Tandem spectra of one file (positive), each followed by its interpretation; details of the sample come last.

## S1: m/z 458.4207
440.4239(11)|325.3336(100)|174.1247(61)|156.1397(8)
Ion formula probably C27H56NO4+. This scan alone may not settle the call. Confidence 0.69. Retention 14.7 min.

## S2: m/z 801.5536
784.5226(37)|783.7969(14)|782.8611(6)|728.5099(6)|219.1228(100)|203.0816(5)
Likely formula C48H69N3O6 ([M+NH4]+, ion C48H73N4O6+). Another ion of the same compound would help confirm this. Confidence 0.73. Retention 14.7 min.

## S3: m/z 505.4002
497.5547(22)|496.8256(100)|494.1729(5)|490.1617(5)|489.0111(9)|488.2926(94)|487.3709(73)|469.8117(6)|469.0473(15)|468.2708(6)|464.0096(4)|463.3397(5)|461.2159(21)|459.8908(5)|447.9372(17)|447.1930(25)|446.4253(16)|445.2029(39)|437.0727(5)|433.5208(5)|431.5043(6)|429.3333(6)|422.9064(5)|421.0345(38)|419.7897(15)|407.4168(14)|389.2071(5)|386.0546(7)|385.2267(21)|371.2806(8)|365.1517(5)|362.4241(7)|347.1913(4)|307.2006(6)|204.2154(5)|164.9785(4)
Ion formula probably C30H53N2O4+. This scan alone may not settle the call. Much of the strong signal is not assigned to this ion. Retention 14.8 min.

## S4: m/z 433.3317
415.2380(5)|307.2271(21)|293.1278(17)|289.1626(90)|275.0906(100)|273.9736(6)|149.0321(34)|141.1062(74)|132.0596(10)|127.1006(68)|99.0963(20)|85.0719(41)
Ion formula probably C27H45O4+. This scan alone may not settle the call. Much of the strong signal is not assigned to this ion. Retention 15.1 min.

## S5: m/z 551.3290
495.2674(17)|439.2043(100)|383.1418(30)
Neutral losses: C4H8 to 495.2674. [M+H]+ of C34H47O4P; best candidate, uncertain: bis(2,4-ditert-butylphenyl) phenyl phosphate, CC(C)(C)c1ccc(OP(=O)(Oc2ccccc2)Oc2ccc(C(C)(C)C)cc2C(C)(C)C)c(C(C)(C)C)c1. Likely class: Organic phosphoric acids and derivatives. Confidence 0.55. Retention 15.1 min.
Possible structures for C34H47O4P [M+H]+ (probability): bis(2,4-ditert-butylphenyl) phenyl phosphate, CC(C)(C)c1ccc(OP(=O)(Oc2ccccc2)Oc2ccc(C(C)(C)C)cc2C(C)(C)C)c(C(C)(C)C)c1: 0.55; other: 0.45

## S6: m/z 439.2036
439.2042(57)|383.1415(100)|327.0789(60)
Neutral losses: C4H8 to 383.1415. Likely formula C26H31O4P ([M+H]+, ion C26H32O4P+). Confidence 0.78. Retention 15.1 min.
Possible structures for C26H31O4P [M+H]+ (probability): bis(4-tert-butylphenyl) phenyl phosphate, CC(C)(C)c1ccc(OP(=O)(Oc2ccccc2)Oc2ccc(C(C)(C)C)cc2)cc1: 0.30; bis(2-tert-butylphenyl) phenyl phosphate, CC(C)(C)c1ccccc1OP(=O)(Oc1ccccc1)Oc1ccccc1C(C)(C)C: 0.12; (2,4-ditert-butylphenyl) diphenyl phosphate, CC(C)(C)c1ccc(OP(=O)(Oc2ccccc2)Oc2ccccc2)c(C(C)(C)C)c1: 0.03; other: 0.55

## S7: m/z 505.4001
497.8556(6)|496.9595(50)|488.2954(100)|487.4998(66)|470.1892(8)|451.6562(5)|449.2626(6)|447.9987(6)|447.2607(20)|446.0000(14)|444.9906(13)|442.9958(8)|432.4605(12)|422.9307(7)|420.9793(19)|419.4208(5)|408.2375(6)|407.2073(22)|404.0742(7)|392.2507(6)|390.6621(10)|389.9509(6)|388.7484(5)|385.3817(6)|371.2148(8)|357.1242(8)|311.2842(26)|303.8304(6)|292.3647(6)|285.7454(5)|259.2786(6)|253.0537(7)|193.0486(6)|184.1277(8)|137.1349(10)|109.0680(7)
Ion formula probably C30H53N2O4+. This scan alone may not settle the call. Much of the strong signal is not assigned to this ion. Retention 15.2 min.

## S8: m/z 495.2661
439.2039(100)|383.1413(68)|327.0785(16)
Neutral losses: C4H8 to 439.2039. [M+H]+ of C30H39O4P; best candidate, uncertain: tris(4-tert-butylphenyl) phosphate, CC(C)(C)c1ccc(OP(=O)(Oc2ccc(C(C)(C)C)cc2)Oc2ccc(C(C)(C)C)cc2)cc1. Likely class: Organic phosphoric acids and derivatives. Confidence 0.53. Retention 15.2 min.
Possible structures for C30H39O4P [M+H]+ (probability): tris(4-tert-butylphenyl) phosphate, CC(C)(C)c1ccc(OP(=O)(Oc2ccc(C(C)(C)C)cc2)Oc2ccc(C(C)(C)C)cc2)cc1: 0.53; Tris(tert-butylphenyl) phosphate, CC(C)(C)c1ccccc1OP(=O)(Oc1ccccc1C(C)(C)C)Oc1ccccc1C(C)(C)C: 0.09; tris[4-(2-methylpropyl)phenyl] phosphate, CC(C)Cc1ccc(OP(=O)(Oc2ccc(CC(C)C)cc2)Oc2ccc(CC(C)C)cc2)cc1: 0.06; other: 0.32

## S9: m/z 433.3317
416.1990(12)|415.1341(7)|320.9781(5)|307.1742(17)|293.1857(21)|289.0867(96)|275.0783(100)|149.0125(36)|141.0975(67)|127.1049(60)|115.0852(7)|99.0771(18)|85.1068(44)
Ion formula probably C27H45O4+. This scan alone may not settle the call. Much of the strong signal is not assigned to this ion. Retention 15.5 min.

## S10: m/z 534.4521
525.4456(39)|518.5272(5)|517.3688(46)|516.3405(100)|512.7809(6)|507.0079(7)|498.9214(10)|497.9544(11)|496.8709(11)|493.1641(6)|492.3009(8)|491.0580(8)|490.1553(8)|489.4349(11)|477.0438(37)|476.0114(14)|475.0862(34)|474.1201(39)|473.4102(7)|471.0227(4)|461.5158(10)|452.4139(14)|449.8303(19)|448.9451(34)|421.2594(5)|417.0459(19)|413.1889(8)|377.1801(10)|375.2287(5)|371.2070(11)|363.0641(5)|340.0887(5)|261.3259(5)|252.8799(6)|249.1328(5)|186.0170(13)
Composition C33H60NO4+; not identified further. This scan alone may not settle the call. Much of the strong signal is not assigned to this ion. Retention 15.6 min.

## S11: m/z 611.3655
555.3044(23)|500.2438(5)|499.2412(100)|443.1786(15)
Neutral losses: C4H8 to 555.3044. Ion formula probably C40H52O3P+. Likely class: Benzene and substituted derivatives. Confidence 0.66. Retention 15.8 min.
Possible structures for C40H51O3P [M+H]+ (probability): CC(C)(C)c1ccc(OP(Oc2ccc(-c3ccccc3)cc2)Oc2ccc(C(C)(C)C)cc2C(C)(C)C)c(C(C)(C)C)c1 (in silico): 0.10; other: 0.90

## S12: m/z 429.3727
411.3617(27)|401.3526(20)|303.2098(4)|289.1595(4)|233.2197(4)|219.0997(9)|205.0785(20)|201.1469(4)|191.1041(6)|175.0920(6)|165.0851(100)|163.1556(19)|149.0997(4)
Neutral losses: H2O to 411.3617. Ion formula probably C29H49O2+. Much of the strong signal is not assigned to this ion. Retention 15.9 min.

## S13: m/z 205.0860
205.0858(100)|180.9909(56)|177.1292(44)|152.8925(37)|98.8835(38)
Ion formula probably C12H13O3+. Retention 15.9 min.

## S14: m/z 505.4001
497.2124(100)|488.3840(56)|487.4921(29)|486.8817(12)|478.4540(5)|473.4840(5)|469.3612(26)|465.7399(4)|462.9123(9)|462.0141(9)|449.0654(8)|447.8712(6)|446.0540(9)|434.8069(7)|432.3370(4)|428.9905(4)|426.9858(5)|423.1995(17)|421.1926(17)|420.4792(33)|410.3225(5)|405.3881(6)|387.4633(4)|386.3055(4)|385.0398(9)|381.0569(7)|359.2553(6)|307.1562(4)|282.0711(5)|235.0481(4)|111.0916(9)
Ion formula probably C30H53N2O4+. This scan alone may not settle the call. Much of the strong signal is not assigned to this ion. Retention 16.0 min.

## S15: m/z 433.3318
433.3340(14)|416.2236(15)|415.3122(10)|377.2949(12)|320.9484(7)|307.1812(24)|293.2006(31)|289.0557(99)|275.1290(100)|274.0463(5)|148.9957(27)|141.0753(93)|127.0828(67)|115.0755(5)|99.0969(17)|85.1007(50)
Ion formula probably C27H45O4+. This scan alone may not settle the call. Much of the strong signal is not assigned to this ion. Retention 16.2 min.

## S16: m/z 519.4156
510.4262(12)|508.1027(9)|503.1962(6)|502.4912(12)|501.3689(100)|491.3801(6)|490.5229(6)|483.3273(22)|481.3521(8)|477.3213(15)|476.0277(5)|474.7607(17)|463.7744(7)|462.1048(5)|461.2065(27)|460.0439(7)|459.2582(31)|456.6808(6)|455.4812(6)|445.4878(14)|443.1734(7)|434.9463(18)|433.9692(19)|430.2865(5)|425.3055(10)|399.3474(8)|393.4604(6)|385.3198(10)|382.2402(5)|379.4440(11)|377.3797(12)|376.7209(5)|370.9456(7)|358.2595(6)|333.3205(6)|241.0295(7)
Ion formula probably C31H55N2O4+. This scan alone may not settle the call. Much of the strong signal is not assigned to this ion. Retention 16.3 min.

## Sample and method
Organism or sample type: Homo sapiens
Instrument: LTQ Velos ETD
This injection: material: cerebrospinal fluid; clinical group: reference population, no known metabolic disease; method: LC-MS/MS lipidomics, positive mode
Title: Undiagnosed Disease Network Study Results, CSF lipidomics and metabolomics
